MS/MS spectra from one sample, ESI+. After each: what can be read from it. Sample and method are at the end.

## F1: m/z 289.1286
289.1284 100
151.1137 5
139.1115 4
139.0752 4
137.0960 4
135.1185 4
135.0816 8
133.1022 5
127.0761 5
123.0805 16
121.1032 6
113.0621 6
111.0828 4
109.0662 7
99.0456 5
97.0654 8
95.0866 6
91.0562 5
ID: Best ion formula, uncertain: C13H21O7+. Confidence 0.52. RT = 10.0 min.
Annotated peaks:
- 289.1284 C13H21O7+ (precursor)
- 151.1137 C10H15O+ loss of C3H6O6
- 139.1115 C9H15O+ loss of C4H6O6
- 139.0752 C8H11O2+ loss of C5H10O5
- 137.0960 C9H13O+ loss of C4H8O6
- 135.1185 C10H15+ loss of C3H6O7
- 135.0816 C9H11O+ loss of C4H10O6
- 133.1022 C10H13+ loss of C3H8O7
- 127.0761 C7H11O2+ loss of C6H10O5
- 123.0805 C8H11O+ loss of C5H10O6
- 121.1032 C9H13+ loss of C4H8O7
- 109.0662 C7H9O+ loss of C6H12O6
- 99.0456 C5H7O2+ loss of C8H14O5
- 97.0654 C6H9O+ loss of C7H12O6
- 95.0866 C7H11+ loss of C6H10O7
- 91.0562 C7H7+ loss of C6H14O7

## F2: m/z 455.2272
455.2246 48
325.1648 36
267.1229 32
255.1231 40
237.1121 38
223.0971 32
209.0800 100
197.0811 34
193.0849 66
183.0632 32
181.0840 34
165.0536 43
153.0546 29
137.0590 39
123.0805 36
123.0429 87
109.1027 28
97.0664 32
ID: Likely formula C21H36O9 ([M+Na]+, ion C21H36NaO9+). This scan alone may not settle the call. Confidence 0.81. RT = 10.0 min.
Annotated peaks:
- 183.0632 C7H12NaO4+
- 181.0840 C8H14NaO3+
- 153.0546 C8H9O3+
- 123.0805 C8H11O+
- 109.1027 C8H13+
- 97.0664 C6H9O+

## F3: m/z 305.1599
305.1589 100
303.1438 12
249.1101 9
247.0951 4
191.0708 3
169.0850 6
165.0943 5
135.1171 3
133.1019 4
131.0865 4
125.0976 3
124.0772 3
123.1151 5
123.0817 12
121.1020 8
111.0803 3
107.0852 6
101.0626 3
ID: Losses from the precursor: C6H12O6 to 125.0976. By mass alone: 133.1019 C10H13+, 121.1020 C9H13+. Ranked ion formulas (unconfirmed): C15H21N4O3+ (score 0.17, explains 86%). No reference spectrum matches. RT = 10.1 min

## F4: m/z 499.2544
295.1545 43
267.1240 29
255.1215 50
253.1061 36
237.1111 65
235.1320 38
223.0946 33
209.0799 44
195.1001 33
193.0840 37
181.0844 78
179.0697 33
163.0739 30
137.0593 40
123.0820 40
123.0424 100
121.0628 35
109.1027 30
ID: By mass alone: 109.1027 C8H13+. Ranked ion formulas (unconfirmed): C25H39O10+ (score 0.36, explains 91%). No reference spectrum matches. RT = 10.1 min

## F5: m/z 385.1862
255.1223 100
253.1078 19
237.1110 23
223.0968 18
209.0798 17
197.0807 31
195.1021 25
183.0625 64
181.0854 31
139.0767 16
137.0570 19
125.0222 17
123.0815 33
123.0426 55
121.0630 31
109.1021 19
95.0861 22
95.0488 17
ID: By mass alone: 109.1021 C8H13+. Ranked ion formulas (unconfirmed): C20H25N4O4+ (score 0.29, explains 100%). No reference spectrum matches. RT = 10.2 min

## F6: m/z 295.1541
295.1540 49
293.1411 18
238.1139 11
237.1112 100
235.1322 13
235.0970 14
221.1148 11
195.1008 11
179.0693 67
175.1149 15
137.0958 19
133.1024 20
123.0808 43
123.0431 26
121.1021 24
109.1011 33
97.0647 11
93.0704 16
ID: Best ion formula, uncertain: C14H24NaO5+. This scan alone may not settle the call. Confidence 0.53. RT = 10.2 min.
Annotated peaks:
- 295.1540 C14H24NaO5+ (precursor)
- 235.0970 C11H16NaO4+ loss of C3H8O
- 221.1148 C11H18NaO3+ loss of C3H6O2
- 179.0693 C8H12NaO3+ loss of C6H12O2
- 133.1024 C10H13+ loss of C4H11NaO5
- 123.0808 C8H11O+ loss of C6H13NaO4
- 121.1021 C9H13+ loss of C5H11NaO5
- 109.1011 C8H13+ loss of C6H11NaO5
- 97.0647 C6H9O+ loss of C8H15NaO4
- 93.0704 C7H9+

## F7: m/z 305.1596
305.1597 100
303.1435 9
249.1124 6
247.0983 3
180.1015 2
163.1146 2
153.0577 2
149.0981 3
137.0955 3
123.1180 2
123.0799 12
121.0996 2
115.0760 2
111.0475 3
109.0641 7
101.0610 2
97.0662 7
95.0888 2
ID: Ranked ion formulas (unconfirmed): C14H25O7+ (score 0.66, explains 72%); C15H21N4O3+ (score 0.15, explains 83%). If right, neutral C14H24O7, [M+H]+. Under C14H25O7+: assigned ions: 149.0981 C10H13O+, 137.0955 C9H13O+, 123.1180 C9H15+, 123.0799 C8H11O+, 121.0996 C9H13+, 115.0760 C6H11O2+, 109.0641 C7H9O+, 101.0610 C5H9O2+, 97.0662 C6H9O+. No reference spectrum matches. RT = 10.2 min

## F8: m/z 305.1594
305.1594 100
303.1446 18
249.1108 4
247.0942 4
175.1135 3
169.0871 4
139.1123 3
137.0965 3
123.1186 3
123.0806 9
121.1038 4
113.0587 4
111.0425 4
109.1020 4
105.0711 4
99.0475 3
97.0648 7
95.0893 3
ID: By mass alone: 123.1186 C9H15+, 109.1020 C8H13+. Ranked ion formulas (unconfirmed): C14H25O7+ (score 0.47, explains 74%). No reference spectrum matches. RT = 10.2 min

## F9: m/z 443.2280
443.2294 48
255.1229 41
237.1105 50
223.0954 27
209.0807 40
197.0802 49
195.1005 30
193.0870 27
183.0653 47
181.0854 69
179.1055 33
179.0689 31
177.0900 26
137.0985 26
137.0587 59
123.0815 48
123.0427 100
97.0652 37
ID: Best ion formula, uncertain: C20H36NaO9+. This scan alone may not settle the call. Confidence 0.71. RT = 10.2 min.
Annotated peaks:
- 443.2294 C20H36NaO9+ (precursor)
- 193.0870 C11H13O3+
- 123.0815 C8H11O+
- 97.0652 C6H9O+

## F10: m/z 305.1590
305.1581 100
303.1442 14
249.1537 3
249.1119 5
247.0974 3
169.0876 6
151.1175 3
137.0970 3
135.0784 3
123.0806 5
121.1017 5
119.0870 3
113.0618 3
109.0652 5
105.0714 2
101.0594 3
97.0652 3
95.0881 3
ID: Ranked ion formulas (unconfirmed): C14H25O7+ (score 0.60, explains 78%). If right, neutral C14H24O7, [M+H]+. Under C14H25O7+: main product ions: 169.0876 C9H13O3+, 137.0970 C9H13O+, 123.0806 C8H11O+, 121.1017 C9H13+, 119.0870 C9H11+, 113.0618 C6H9O2+, 109.0652 C7H9O+, 105.0714 C8H9+, 101.0594 C5H9O2+, 97.0652 C6H9O+. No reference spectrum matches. RT = 10.3 min

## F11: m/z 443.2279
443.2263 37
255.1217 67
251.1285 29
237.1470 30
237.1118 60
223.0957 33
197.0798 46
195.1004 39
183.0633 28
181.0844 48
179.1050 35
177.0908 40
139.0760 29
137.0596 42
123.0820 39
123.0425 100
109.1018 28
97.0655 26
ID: Best ion formula, uncertain: C20H36NaO9+. This scan alone may not settle the call. Confidence 0.72. RT = 10.4 min.
Annotated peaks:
- 443.2263 C20H36NaO9+ (precursor)
- 251.1285 C12H20NaO4+ loss of C8H16O5
- 183.0633 C7H12NaO4+
- 139.0760 C8H11O2+
- 137.0596 C8H9O2+
- 123.0820 C8H11O+
- 109.1018 C8H13+
- 97.0655 C6H9O+

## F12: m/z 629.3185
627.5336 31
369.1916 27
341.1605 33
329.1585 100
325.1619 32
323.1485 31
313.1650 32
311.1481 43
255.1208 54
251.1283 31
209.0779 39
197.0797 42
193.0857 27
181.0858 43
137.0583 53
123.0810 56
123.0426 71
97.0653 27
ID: Ranked ion formulas (unconfirmed): C31H49O13+ (score 0.24, explains 91%). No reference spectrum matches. RT = 10.6 min

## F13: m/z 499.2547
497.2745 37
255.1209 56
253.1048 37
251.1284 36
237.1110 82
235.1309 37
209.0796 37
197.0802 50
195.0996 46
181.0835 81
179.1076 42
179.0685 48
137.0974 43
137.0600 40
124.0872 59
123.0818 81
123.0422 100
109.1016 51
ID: No confident formula. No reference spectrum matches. RT = 10.6 min

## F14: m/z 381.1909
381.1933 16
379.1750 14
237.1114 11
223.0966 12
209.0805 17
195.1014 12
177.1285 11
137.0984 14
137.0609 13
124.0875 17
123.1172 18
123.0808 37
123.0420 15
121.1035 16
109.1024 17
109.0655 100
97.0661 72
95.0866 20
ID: By mass alone: 109.1024 C8H13+, 95.0866 C7H11+. No confident formula. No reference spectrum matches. RT = 10.7 min

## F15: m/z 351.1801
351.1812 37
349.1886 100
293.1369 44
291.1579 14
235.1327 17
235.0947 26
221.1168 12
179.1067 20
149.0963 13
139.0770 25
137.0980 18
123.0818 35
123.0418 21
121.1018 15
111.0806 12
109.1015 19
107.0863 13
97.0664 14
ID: Best ion formula, uncertain: C17H28NaO6+. This scan alone may not settle the call. Confidence 0.71. RT = 10.7 min.
Annotated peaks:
- 351.1812 C17H28NaO6+ (precursor)
- 291.1579 C15H24NaO4+ loss of C2H4O2
- 235.0947 C11H16NaO4+ loss of C6H12O2
- 149.0963 C10H13O+
- 139.0770 C8H11O2+
- 137.0980 C9H13O+
- 123.0818 C8H11O+
- 123.0418 C5H8NaO2+
- 121.1018 C9H13+
- 111.0806 C7H11O+
- 109.1015 C8H13+
- 107.0863 C8H11+
- 97.0664 C6H9O+

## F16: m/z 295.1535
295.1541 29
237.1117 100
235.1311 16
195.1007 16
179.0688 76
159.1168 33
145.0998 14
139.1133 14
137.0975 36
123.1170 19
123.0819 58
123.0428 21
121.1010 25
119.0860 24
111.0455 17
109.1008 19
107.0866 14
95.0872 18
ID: Best ion formula, uncertain: C14H24NaO5+. This scan alone may not settle the call. Confidence 0.70. RT = 10.7 min.
Annotated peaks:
- 295.1541 C14H24NaO5+ (precursor)
- 235.1311 C12H20NaO3+ loss of C2H4O2
- 179.0688 C8H12NaO3+ loss of C6H12O2
- 159.1168 C12H15+ loss of C2H9NaO5
- 139.1133 C9H15O+ loss of C5H9NaO4
- 137.0975 C9H13O+ loss of C5H11NaO4
- 123.1170 C9H15+ loss of C5H9NaO5
- 123.0819 C8H11O+ loss of C6H13NaO4
- 121.1010 C9H13+ loss of C5H11NaO5
- 119.0860 C9H11+ loss of C5H13NaO5
- 111.0455 C6H7O2+ loss of C8H17NaO3
- 107.0866 C8H11+ loss of C6H13NaO5
- 95.0872 C7H11+

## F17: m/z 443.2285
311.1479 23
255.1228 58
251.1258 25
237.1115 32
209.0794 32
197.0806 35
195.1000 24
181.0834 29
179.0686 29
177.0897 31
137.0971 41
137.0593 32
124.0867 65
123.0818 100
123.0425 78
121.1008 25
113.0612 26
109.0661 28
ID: Best ion formula, uncertain: C20H36NaO9+. This scan alone may not settle the call. Confidence 0.64. RT = 10.7 min.
Annotated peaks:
- 311.1479 C14H24NaO6+ loss of C6H12O3
- 251.1258 C12H20NaO4+ loss of C8H16O5
- 181.0834 C8H14NaO3+
- 137.0971 C9H13O+
- 123.0818 C8H11O+
- 113.0612 C6H9O2+
- 109.0661 C7H9O+

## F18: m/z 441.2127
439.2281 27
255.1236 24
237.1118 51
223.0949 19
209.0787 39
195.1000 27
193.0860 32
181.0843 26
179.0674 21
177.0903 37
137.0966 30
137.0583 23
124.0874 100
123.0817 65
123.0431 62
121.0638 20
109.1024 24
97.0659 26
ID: By mass alone: 109.1024 C8H13+. Ranked ion formulas (unconfirmed): C23H29N4O5+ (score 0.09, explains 95%). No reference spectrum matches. RT = 10.8 min

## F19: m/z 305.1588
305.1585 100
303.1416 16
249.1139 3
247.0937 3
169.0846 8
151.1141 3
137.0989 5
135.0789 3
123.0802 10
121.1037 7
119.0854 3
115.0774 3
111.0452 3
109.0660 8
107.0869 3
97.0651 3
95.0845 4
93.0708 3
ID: By mass alone: 115.0774 C6H11O2+, 107.0869 C8H11+, 93.0708 C7H9+. No confident formula. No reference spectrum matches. RT = 10.9 min

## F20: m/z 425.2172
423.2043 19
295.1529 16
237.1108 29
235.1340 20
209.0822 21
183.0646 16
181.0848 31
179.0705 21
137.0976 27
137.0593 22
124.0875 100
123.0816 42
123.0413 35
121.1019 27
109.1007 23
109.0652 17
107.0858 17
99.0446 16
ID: By mass alone: 121.1019 C9H13+. Ranked ion formulas (unconfirmed): C23H29N4O4+ (score 0.11, explains 100%). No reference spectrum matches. RT = 11.1 min

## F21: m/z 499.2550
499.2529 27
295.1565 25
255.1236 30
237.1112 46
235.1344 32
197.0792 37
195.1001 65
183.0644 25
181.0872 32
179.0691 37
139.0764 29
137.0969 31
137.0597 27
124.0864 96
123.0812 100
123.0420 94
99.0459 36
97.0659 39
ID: Best ion formula, uncertain: C23H40NaO10+. Confidence 0.56. RT = 11.2 min.
Annotated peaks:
- 499.2529 C23H40NaO10+ (precursor)
- 295.1565 C16H23O5+
- 235.1344 C14H19O3+
- 181.0872 C10H13O3+
- 139.0764 C8H11O2+
- 137.0969 C9H13O+
- 137.0597 C8H9O2+
- 123.0812 C8H11O+
- 123.0420 C5H8NaO2+
- 99.0459 C5H7O2+
- 97.0659 C6H9O+

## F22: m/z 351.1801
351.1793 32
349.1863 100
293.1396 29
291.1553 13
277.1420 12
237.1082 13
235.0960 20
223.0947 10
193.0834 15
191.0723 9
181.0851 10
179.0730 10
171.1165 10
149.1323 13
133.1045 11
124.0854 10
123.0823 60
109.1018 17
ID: Best ion formula, uncertain: C17H28NaO6+. This scan alone may not settle the call. Confidence 0.67. RT = 11.2 min.
Annotated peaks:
- 351.1793 C17H28NaO6+ (precursor)
- 291.1553 C15H24NaO4+ loss of C2H4O2
- 237.1082 C11H18NaO4+ loss of C6H10O2
- 235.0960 C11H16NaO4+ loss of C6H12O2
- 193.0834 C9H14NaO3+ loss of C8H14O3
- 191.0723 C11H11O3+ loss of C6H17NaO3
- 149.1323 C11H17+
- 123.0823 C8H11O+
- 109.1018 C8H13+

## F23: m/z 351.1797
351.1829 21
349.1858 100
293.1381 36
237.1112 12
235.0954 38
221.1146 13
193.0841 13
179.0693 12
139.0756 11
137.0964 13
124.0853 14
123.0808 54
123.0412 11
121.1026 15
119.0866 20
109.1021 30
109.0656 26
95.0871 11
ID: Best ion formula, uncertain: C17H28NaO6+. This scan alone may not settle the call. Confidence 0.66. RT = 11.3 min.
Annotated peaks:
- 235.0954 C11H16NaO4+ loss of C6H12O2
- 221.1146 C11H18NaO3+ loss of C6H10O3
- 139.0756 C8H11O2+
- 137.0964 C9H13O+
- 123.0808 C8H11O+
- 123.0412 C5H8NaO2+
- 121.1026 C9H13+
- 119.0866 C9H11+
- 109.1021 C8H13+
- 109.0656 C7H9O+
- 95.0871 C7H11+

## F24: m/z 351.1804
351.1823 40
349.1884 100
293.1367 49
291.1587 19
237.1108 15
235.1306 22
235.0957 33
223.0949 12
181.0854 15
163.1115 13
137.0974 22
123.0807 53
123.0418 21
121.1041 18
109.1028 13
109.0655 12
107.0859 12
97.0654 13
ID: Best ion formula, uncertain: C17H28NaO6+. This scan alone may not settle the call. Confidence 0.56. RT = 11.4 min.
Annotated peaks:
- 351.1823 C17H28NaO6+ (precursor)
- 235.0957 C11H16NaO4+ loss of C6H12O2
- 137.0974 C9H13O+
- 123.0807 C8H11O+
- 123.0418 C5H8NaO2+
- 109.1028 C8H13+
- 109.0655 C7H9O+
- 107.0859 C8H11+
- 97.0654 C6H9O+

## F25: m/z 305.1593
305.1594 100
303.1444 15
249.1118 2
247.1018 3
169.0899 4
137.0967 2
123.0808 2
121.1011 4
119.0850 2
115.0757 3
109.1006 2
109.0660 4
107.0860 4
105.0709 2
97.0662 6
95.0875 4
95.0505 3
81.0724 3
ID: Ranked ion formulas (unconfirmed): C14H25O7+ (score 0.54, explains 81%). If right, neutral C14H24O7, [M+H]+. Under C14H25O7+: fragment formulas: 137.0967 C9H13O+, 123.0808 C8H11O+, 121.1011 C9H13+, 119.0850 C9H11+, 115.0757 C6H11O2+, 109.1006 C8H13+, 109.0660 C7H9O+, 107.0860 C8H11+, 105.0709 C8H9+, 97.0662 C6H9O+, 95.0875 C7H11+, 95.0505 C6H7O+. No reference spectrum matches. RT = 11.5 min

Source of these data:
Organism or sample type: Homo sapiens
Mass spectrometer: maXis
Preparation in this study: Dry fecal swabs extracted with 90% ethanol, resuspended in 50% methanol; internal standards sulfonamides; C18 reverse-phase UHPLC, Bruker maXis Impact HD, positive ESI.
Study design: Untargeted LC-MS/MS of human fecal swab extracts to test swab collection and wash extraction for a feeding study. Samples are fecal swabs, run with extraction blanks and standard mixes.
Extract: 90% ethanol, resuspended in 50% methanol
Material: feces (swab extract)
Method: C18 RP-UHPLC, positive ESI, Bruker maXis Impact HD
Project: feeding study
